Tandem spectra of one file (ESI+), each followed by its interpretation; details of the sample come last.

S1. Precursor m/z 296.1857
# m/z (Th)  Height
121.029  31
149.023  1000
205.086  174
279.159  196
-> Precursor loses NH3 to 279.159. Likely Dibutyl phthalate, CCCCOC(=O)c1ccccc1C(=O)OCCCC or a close isomer (C16H22O4, [M+NH4]+). Class: Benzene and substituted derivatives. Confidence 0.90. It comes off at 4.6 min.
Candidates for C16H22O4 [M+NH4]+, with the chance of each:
Dibutyl phthalate, CCCCOC(=O)c1ccccc1C(=O)OCCCC, p=0.45
Diisobutyl phthalate, CC(C)COC(=O)c1ccccc1C(=O)OCC(C)C, p=0.03
other, p=0.52

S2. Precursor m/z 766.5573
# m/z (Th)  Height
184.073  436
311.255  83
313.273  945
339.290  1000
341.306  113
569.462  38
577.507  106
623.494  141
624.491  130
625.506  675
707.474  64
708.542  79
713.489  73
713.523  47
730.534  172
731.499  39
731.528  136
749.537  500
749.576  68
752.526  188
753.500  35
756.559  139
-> Precursor loses 2 H2O to 730.534. Tentative composition C40H81NO10P+. Class: Glycerophospholipids. A better scan would help confirm this. Confidence 0.88. It comes off at 5.7 min.

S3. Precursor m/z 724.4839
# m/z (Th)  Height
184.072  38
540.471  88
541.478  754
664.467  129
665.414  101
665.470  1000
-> Precursor loses C3H9N to 665.414, C2H4O2 to 664.467. Tentative composition C38H72NNaO8P+. It comes off at 5.2 min.

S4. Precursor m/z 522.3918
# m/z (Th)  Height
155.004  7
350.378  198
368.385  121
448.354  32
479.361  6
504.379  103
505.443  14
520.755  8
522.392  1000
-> Fragments: 504.379 C27H55NO5P+, 448.354 C24H51NO4P+, 350.378 C24H48N+. A weak lead: LPE O-22:1, C27H56NO6P, [M+H]+. Confidence 0.90. It comes off at 4.7 min.

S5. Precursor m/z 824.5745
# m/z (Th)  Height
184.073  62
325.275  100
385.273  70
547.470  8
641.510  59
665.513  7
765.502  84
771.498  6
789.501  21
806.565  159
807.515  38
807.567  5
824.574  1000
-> Precursor loses H2O to 806.565, C3H9N to 765.502. Likely the lipid PC 36:2;O (C44H84NO9P, [M+Na]+). Another ion of the same compound would help confirm this. Confidence 0.73. It comes off at 5.0 min.

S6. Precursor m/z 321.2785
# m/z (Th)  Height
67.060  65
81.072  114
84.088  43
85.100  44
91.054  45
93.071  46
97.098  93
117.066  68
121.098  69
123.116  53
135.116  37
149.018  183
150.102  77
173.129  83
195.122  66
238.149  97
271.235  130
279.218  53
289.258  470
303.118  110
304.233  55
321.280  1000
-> Small ions: 135.116 C10H15+, 93.071 C7H9+, 91.054 C7H7+. It comes off at 4.7 min.

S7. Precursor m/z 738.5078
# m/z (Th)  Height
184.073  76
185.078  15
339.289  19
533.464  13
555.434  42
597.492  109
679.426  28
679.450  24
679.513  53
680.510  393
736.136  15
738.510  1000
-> Precursor loses C2H8NO4P to 597.492. Composition C41H73NO8P+; not identified further. It comes off at 5.2 min.

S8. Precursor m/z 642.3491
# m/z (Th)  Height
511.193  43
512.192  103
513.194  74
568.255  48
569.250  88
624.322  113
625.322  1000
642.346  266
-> Precursor loses NH3 to 625.322. Candidate ion formulas, none certain: C32H52NO12+ 0.24. It comes off at 4.7 min.

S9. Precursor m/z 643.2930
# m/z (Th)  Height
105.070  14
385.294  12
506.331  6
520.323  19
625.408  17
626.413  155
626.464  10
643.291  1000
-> Composition C33H50NaO7P2+; not identified further. Another ion of the same compound would help confirm this. It comes off at 5.0 min.

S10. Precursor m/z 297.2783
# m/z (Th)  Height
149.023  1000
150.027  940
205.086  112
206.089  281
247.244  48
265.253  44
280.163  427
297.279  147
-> Composition C19H37O2+; not identified further. Another ion of the same compound would help confirm this. Some main peaks are unassigned, so the spectrum may be mixed. It comes off at 4.9 min.

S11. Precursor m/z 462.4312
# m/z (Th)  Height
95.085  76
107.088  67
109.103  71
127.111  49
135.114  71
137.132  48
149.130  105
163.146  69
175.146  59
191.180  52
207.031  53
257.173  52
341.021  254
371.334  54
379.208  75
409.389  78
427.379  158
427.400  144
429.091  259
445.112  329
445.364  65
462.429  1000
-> Tentative composition C30H56NO2+. A better scan would help confirm this. It comes off at 5.3 min.

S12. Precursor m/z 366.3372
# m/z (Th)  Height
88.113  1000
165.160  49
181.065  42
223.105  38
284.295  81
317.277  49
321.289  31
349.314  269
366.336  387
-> Small ions: 88.113 C5H14N+. Candidate ion formulas, none certain: C23H44NO2+ 0.84. The first would be C23H43NO2 as [M+H]+. It comes off at 5.4 min.

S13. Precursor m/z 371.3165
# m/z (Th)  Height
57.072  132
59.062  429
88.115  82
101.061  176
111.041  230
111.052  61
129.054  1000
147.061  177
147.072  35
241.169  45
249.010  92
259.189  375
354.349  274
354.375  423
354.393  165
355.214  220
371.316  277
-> Tentative composition C22H43O4+. This spectrum alone may not be enough to confirm it. It comes off at 5.1 min.

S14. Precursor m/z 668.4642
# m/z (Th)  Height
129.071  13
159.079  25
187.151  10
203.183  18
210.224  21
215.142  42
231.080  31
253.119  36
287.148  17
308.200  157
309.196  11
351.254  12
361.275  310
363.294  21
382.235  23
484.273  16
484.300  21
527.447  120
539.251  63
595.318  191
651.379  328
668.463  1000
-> Precursor loses C2H8NO4P to 527.447. Composition C37H67NO7P+; not identified further. It comes off at 5.4 min.

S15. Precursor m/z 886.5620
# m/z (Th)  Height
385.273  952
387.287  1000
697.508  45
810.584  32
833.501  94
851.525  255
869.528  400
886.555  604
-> Precursor loses H2O + NH3 to 851.525. Main product ions: 869.528 C50H78O10P+, 851.525 C50H76O9P+. Composition C50H81NO10P+; not identified further. Class: Glycerophospholipids. Confidence 0.99. It comes off at 5.1 min.

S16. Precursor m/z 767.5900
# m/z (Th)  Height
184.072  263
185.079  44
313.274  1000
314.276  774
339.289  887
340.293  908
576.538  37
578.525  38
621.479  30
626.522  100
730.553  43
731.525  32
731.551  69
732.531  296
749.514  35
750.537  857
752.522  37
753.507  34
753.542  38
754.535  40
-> Fragments: 339.289 C21H39O3+, 313.274 C19H37O3+. A weak lead: PS O-34:0, C40H80NO9P, [M+NH4]+. It comes off at 5.6 min.

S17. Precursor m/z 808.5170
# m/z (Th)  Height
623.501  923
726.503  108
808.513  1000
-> Composition C44H75NO10P+; not identified further. It comes off at 5.3 min.

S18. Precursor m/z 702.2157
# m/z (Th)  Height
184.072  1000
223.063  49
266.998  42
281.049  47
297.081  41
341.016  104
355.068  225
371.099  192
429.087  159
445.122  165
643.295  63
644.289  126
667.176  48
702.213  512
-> Likely siloxane background ion. A better scan would help confirm this. Confidence 0.93. It comes off at 4.8 min.

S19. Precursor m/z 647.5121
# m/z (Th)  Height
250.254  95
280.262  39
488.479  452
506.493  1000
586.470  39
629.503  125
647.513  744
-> Precursor loses H2O to 629.503, C2H8NO4P to 506.493. A weak lead: PE-Cer 33:1;O2, C35H71N2O6P, [M+H]+. Confidence 0.61. It comes off at 5.6 min.

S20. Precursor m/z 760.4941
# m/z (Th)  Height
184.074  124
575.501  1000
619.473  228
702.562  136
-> Precursor loses C2H8NO4P to 619.473. Tentative composition C43H71NO8P+. Confidence 0.75. It comes off at 5.4 min.

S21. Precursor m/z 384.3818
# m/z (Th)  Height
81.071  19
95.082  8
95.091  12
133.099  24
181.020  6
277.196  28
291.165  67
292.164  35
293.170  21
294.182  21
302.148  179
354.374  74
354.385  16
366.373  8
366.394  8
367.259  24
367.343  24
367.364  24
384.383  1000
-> Composition C24H50NO2+; not identified further. A better scan would help confirm this. It comes off at 5.3 min.

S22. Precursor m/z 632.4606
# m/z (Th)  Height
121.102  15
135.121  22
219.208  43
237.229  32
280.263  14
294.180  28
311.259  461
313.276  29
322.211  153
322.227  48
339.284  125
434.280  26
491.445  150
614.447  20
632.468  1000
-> Precursor loses C2H8NO4P to 491.445. Main product ions: 491.445 C32H59O3+, 311.259 C19H35O3+. Tentative composition C34H67NO7P+. Class: Glycerophospholipids. Confidence 0.76. It comes off at 5.6 min.

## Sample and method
Organism: Homo sapiens
Sample metadata: dose: 200 µM oleate for 24 h; genotype: PNPLA3 knockdown (shRNA); treatment: BSA-oleate; medium: delipidated serum DMEM; strain: HuH-7_Lok; material: HuH-7_Lok liver cell line cells
Dataset: Metabolomics Workbench ST000679 - GNPS - Functional genomics study on Non Alcoholic fatty liver disease (NAFLD) - part II
